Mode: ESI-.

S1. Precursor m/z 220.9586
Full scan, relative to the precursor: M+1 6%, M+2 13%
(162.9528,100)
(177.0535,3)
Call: Composition C8H5Cl2O3-; not identified further. The selected precursor is its M+2 isotope peak. RT 2823 s. Energy setting: 35.

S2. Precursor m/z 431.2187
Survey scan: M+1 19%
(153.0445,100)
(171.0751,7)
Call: Best ion formula, uncertain: C21H36O7P-. This scan alone may not settle the call. Much of the strong signal is not assigned to this ion. RT 2826 s. Energy setting: 35.

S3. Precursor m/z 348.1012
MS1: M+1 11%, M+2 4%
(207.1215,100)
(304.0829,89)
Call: Best ion formula, uncertain: C16H18N3O4S-. This scan alone may not settle the call. Much of the strong signal is not assigned to this ion. RT 2825 s. Energy setting: 35.

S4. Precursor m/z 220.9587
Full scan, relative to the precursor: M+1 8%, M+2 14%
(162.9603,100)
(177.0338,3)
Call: Composition C8H5Cl2O3-; not identified further. The selected precursor is its M+2 isotope peak. RT 2818 s. Energy setting: 35.

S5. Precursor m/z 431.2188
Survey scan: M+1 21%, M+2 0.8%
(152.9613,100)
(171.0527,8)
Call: Best ion formula, uncertain: C21H36O7P-. This scan alone may not settle the call. Much of the strong signal is not assigned to this ion. RT 2822 s. Energy setting: 35.

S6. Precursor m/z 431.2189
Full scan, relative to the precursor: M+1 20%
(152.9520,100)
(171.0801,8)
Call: Best ion formula, uncertain: C21H36O7P-. This scan alone may not settle the call. Much of the strong signal is not assigned to this ion. RT 2821 s. Energy setting: 35.

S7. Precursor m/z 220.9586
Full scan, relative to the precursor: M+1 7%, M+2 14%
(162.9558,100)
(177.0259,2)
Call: Composition C8H5Cl2O3-; not identified further. The selected precursor is its M+2 isotope peak. RT 2820 s. Energy setting: 35.

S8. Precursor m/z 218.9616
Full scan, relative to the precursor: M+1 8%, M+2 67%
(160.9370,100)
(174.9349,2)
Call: Composition C8H5Cl2O3-; not identified further. This scan alone may not settle the call. Much of the strong signal is not assigned to this ion. RT 2823 s. Energy setting: 35.

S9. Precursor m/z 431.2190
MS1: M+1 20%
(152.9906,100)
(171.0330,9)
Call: Tentatively the lipid LPA 18:3 (C21H37O7P, [M-H]-). This scan alone may not settle the call. RT 2819 s. Energy setting: 35.

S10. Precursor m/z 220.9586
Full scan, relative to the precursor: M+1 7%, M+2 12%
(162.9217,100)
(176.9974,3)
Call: Best ion formula, uncertain: C8H5Cl2O3-. The selected precursor is its M+2 isotope peak. RT 2825 s. Energy setting: 35.

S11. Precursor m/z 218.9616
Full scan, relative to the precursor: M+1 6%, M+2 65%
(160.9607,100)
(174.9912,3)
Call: Best ion formula, uncertain: C8H5Cl2O3-. Much of the strong signal is not assigned to this ion. RT 2821 s. Energy setting: 35.

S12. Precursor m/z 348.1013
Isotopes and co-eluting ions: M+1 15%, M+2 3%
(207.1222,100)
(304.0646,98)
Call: Best ion formula, uncertain: C16H18N3O4S-. This scan alone may not settle the call. Much of the strong signal is not assigned to this ion. RT 2820 s. Energy setting: 35.

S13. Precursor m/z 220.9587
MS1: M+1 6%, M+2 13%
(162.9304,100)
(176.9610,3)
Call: Composition C8H5Cl2O3-; not identified further. The selected precursor is its M+2 isotope peak. RT 2822 s. Energy setting: 35.

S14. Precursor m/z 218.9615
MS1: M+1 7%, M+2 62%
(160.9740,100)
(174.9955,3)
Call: Best ion formula, uncertain: C8H5Cl2O3-. This scan alone may not settle the call. Much of the strong signal is not assigned to this ion. RT 2824 s. Energy setting: 35.

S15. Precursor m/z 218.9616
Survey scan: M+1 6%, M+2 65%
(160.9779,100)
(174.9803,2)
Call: Best ion formula, uncertain: C8H5Cl2O3-. This scan alone may not settle the call. Much of the strong signal is not assigned to this ion. RT 2819 s. Energy setting: 35.

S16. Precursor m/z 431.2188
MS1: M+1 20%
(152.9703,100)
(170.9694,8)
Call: Best ion formula, uncertain: C21H36O7P-. This scan alone may not settle the call. Much of the strong signal is not assigned to this ion. RT 2824 s. Energy setting: 35.

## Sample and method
Listed for the study as a whole: Jatropha curcas, blank sample
Instrument: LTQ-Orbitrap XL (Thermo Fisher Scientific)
Sample: tissue: fruit; dev stage: stage 2; organism: Jatropha curcas
Data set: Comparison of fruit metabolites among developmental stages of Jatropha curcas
